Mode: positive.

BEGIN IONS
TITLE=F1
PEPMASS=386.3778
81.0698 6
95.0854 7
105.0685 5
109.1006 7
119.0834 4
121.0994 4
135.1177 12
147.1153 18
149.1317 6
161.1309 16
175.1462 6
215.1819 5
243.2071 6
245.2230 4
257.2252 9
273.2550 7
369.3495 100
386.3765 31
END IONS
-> Composition C27H48N+; not identified further. A better scan would help confirm this. tR 11.0 min.
Peak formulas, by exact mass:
- 81.0698 = C6H9+
- 95.0854 = C7H11+
- 109.1006 = C8H13+
- 135.1177 = C10H15+
- 149.1317 = C11H17+
- 257.2252 = C19H29+
- 369.3495 = C27H45+ (NH3 lost)
- 386.3765 = precursor

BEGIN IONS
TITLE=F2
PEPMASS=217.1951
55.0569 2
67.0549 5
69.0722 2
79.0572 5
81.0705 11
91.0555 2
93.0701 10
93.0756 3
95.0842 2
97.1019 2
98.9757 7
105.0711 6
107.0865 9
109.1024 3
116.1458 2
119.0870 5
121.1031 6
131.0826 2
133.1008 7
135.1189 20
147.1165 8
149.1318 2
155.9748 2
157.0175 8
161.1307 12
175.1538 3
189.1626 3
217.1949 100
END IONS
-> Composition C16H25+; not identified further. A better scan would help confirm this. tR 10.7 min.

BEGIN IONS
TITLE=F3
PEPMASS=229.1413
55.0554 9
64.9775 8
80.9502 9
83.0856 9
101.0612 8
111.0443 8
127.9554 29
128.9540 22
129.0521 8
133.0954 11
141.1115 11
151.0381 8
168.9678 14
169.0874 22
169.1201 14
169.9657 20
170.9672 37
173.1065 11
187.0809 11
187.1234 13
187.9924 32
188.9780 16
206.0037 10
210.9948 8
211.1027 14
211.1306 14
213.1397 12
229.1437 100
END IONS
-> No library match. Formula: undetermined. Precursor loses H2O to 211.1306, C2H4O2 to 169.1201. tR 11.7 min.

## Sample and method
Organism or sample type: Ovis aries
Sample: dose: low; treatment: gestational BPA; material: plasma
Title: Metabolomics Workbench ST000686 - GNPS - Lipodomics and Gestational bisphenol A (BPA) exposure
